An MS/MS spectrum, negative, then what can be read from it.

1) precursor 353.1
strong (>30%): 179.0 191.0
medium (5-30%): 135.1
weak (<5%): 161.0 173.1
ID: Tentative composition C16H17O9-. This spectrum alone may not be enough to confirm it.

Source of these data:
MS platform: LTQ-FT
